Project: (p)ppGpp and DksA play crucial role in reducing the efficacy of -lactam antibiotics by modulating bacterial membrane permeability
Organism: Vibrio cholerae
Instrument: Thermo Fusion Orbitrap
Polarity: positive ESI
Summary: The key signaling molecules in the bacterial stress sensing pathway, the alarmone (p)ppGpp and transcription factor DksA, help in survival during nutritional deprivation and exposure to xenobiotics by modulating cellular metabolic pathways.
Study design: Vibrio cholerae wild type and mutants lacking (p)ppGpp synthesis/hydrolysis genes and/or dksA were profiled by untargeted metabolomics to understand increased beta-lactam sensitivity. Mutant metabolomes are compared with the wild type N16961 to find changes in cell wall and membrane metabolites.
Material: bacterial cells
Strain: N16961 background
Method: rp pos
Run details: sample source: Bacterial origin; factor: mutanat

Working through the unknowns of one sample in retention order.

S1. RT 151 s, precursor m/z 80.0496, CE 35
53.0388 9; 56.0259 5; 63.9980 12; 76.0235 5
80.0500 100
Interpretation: Tentative composition C5H6N+.

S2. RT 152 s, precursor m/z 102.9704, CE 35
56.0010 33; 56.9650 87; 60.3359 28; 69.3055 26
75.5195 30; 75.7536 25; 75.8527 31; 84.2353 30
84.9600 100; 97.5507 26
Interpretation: Likely inorganic or metal-containing ion. Estimated probability 0.80.

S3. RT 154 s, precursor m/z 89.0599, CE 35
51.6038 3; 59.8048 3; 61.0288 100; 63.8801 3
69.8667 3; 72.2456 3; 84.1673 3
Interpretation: Tentatively Ethyl acetate, CCOC(C)=O (C4H8O2, [M+H]+). This scan alone may not settle the call. Estimated probability 0.54.
Peak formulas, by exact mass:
  61.0288 = C2H5O2+ (loss of C2H4)
Possible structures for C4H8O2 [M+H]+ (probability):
  0.54 Ethyl acetate, CCOC(C)=O
  0.07 Isopropyl formate, CC(C)OC=O
  0.04 1,3-Dioxane, C1COCOC1
  0.35 not listed

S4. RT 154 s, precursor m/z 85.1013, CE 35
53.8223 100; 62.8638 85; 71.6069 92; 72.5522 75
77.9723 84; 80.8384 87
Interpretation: Tentative composition C6H13+. This scan alone may not settle the call. Some main peaks are unassigned, so the spectrum may be mixed. The spectrum may be mixed.

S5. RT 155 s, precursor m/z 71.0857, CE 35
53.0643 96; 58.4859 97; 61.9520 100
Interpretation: Tentative composition C5H11+. May be an in-source fragment. Some main peaks are unassigned, so the spectrum may be mixed.

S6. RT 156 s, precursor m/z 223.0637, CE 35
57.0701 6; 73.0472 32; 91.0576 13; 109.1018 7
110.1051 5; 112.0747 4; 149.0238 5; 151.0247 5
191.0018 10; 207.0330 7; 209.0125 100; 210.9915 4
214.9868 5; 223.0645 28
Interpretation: Likely metal adduct ion. Estimated probability 0.55.

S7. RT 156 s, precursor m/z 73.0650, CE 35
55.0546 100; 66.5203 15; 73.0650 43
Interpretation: The ion is C4H9O+. This scan alone may not settle the call. Estimated probability 0.97.
Peak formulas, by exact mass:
  55.0546 = C4H7+ (loss of H2O)
  73.0650 = C4H9O+ (precursor)
Possible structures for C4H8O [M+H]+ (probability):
  0.13 2-methylpropanal, CC(C)C=O
  0.07 Butanone, CCC(C)=O
  0.03 Butanal, CCCC=O
  0.77 not listed

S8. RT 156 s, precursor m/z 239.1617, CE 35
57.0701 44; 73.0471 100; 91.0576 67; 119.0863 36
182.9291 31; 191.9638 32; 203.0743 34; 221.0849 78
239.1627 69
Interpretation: Likely siloxane background ion. Estimated probability 0.95. The spectrum may be mixed.

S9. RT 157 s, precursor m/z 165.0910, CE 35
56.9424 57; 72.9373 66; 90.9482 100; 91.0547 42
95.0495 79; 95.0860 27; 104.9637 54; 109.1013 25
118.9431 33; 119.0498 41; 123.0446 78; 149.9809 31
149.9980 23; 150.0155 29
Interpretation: The ion is C10H13O2+. Some main peaks are unassigned, so the spectrum may be mixed. The spectrum may be mixed.

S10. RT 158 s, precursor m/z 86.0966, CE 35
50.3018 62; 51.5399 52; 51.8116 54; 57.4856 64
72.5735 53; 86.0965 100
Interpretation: The ion is C5H12N+. May be an in-source fragment. Some main peaks are unassigned, so the spectrum may be mixed.

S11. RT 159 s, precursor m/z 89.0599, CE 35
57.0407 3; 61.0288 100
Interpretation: Tentatively Ethyl acetate, CCOC(C)=O (C4H8O2, [M+H]+). This scan alone may not settle the call. Estimated probability 0.54.
Peak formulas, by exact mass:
  61.0288 = C2H5O2+ (loss of C2H4)
Possible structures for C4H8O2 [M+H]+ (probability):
  0.54 Ethyl acetate, CCOC(C)=O
  0.09 Isopropyl formate, CC(C)OC=O
  0.37 not listed

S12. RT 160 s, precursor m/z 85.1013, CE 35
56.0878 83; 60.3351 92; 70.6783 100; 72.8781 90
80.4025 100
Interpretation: Tentative composition C6H13+. This scan alone may not settle the call. Some main peaks are unassigned, so the spectrum may be mixed. The spectrum may be mixed.

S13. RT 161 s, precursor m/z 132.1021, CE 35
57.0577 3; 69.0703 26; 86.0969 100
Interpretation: Likely Isoleucine, CCC(C)C(N)C(=O)O or a close isomer (C6H13NO2, [M+H]+). Class: Carboxylic acids and derivatives. Estimated probability 0.83.
Peak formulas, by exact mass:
  69.0703 = C5H9+ (loss of CH5NO2)
  86.0969 = C5H12N+ (loss of CH2O2)
Possible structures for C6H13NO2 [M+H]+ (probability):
  0.83 Isoleucine, CCC(C)C(N)C(=O)O
  0.17 not listed

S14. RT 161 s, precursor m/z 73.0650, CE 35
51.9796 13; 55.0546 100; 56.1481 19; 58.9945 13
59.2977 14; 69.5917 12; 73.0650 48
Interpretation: The ion is C4H9O+. Estimated probability 0.97.
Peak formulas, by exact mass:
  55.0546 = C4H7+ (loss of H2O)
  73.0650 = C4H9O+ (precursor)
Possible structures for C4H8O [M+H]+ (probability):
  0.37 2-methylpropanal, CC(C)C=O
  0.11 Butanone, CCC(C)=O
  0.08 Butanal, CCCC=O
  0.44 not listed

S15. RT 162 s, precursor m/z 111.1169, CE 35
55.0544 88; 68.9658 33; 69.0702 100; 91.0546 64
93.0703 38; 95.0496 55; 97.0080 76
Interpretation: The ion is C8H15+. The spectrum may be mixed.

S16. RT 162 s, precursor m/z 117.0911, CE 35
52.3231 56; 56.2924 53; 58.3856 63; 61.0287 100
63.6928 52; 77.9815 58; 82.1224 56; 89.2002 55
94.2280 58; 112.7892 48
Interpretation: The ion is C6H13O2+. This scan alone may not settle the call. Some main peaks are unassigned, so the spectrum may be mixed.

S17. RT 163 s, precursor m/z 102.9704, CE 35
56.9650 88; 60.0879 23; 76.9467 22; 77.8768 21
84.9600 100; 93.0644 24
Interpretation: Likely inorganic or metal-containing ion. Estimated probability 0.80.

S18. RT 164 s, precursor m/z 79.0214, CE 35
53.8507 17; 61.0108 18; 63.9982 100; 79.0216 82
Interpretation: Dimethyl sulfoxide, C[S+](C)[O-]; C2H6OS, [M+H]+. No standard was run. Estimated probability 0.90.
Peak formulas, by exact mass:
  61.0108 = C2H5S+ (loss of H2O)
  79.0216 = C2H7OS+ (precursor)
Possible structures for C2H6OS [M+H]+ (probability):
  0.90 Dimethyl sulfoxide, C[S+](C)[O-]
  0.10 not listed

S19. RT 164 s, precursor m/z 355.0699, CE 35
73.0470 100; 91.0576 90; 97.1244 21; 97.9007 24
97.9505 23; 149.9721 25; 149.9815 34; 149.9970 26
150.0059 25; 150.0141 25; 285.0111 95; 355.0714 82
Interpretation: Likely siloxane background ion. This scan alone may not settle the call. Estimated probability 0.93.

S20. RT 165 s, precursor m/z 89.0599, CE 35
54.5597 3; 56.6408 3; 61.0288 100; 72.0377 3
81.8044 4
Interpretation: The ion is C4H9O2+. This scan alone may not settle the call. Estimated probability 0.97.
Peak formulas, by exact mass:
  61.0288 = C2H5O2+ (loss of C2H4)
Possible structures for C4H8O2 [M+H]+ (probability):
  0.27 Ethyl acetate, CCOC(C)=O
  0.73 not listed

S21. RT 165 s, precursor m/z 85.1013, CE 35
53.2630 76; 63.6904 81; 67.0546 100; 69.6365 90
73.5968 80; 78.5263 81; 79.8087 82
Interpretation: The ion is C6H13+. This scan alone may not settle the call. Some main peaks are unassigned, so the spectrum may be mixed. The spectrum may be mixed.

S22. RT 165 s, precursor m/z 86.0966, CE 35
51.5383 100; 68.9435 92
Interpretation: The ion is C5H12N+. May be an in-source fragment. Some main peaks are unassigned, so the spectrum may be mixed.

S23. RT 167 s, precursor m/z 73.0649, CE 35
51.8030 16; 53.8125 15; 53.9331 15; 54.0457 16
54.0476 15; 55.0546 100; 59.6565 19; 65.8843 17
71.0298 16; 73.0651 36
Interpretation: C4H9O+; most likely C4H8O as [M+H]+. No structure assigned. Estimated probability 0.70.
Peak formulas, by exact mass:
  55.0546 = C4H7+ (loss of H2O)
  73.0651 = C4H9O+ (precursor)
Possible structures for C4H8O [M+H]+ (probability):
  0.41 2-methylpropanal, CC(C)C=O
  0.09 Butanone, CCC(C)=O
  0.06 Butanal, CCCC=O
  0.44 not listed

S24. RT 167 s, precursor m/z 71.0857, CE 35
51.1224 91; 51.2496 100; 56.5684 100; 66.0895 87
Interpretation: The ion is C5H11+. May be an in-source fragment. Some main peaks are unassigned, so the spectrum may be mixed.

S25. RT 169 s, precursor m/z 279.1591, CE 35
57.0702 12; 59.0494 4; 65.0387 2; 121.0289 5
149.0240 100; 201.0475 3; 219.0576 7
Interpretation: Likely Dibutyl phthalate, CCCCOC(=O)c1ccccc1C(=O)OCCCC or a close isomer (C16H22O4, [M+H]+). Estimated probability 0.82.
Peak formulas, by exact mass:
  57.0702 = C4H9+
  121.0289 = C7H5O2+
  149.0240 = C8H5O3+
Possible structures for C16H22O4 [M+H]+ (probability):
  0.82 Dibutyl phthalate, CCCCOC(=O)c1ccccc1C(=O)OCCCC
  0.06 Diisobutyl phthalate, CC(C)COC(=O)c1ccccc1C(=O)OCC(C)C
  0.12 not listed

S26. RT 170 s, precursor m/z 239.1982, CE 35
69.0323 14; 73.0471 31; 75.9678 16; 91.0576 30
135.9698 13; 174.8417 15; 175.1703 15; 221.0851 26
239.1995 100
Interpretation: Likely siloxane background ion. This scan alone may not settle the call. Estimated probability 0.93.

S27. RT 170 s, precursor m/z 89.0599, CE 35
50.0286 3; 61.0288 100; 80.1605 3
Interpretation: Tentatively Ethyl acetate, CCOC(C)=O (C4H8O2, [M+H]+). This scan alone may not settle the call. Estimated probability 0.54.
Peak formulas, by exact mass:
  61.0288 = C2H5O2+ (loss of C2H4)
Possible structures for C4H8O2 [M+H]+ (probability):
  0.54 Ethyl acetate, CCOC(C)=O
  0.09 Isopropyl formate, CC(C)OC=O
  0.37 not listed

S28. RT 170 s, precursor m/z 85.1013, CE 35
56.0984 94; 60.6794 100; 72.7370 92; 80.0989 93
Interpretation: The ion is C6H13+. This scan alone may not settle the call. Some main peaks are unassigned, so the spectrum may be mixed. The spectrum may be mixed.

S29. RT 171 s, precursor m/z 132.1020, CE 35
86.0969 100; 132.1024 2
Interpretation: C6H14NO2+; most likely C6H13NO2 as [M+H]+. No structure assigned. Estimated probability 0.99.
Peak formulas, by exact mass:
  86.0969 = C5H12N+ (loss of CH2O2)
  132.1024 = C6H14NO2+ (precursor)
Possible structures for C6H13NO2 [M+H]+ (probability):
  0.47 Leucine, CC(C)CC(N)C(=O)O
  0.12 Isoleucine, CCC(C)C(N)C(=O)O
  0.03 Norleucine, CCCCC(N)C(=O)O
  0.38 not listed
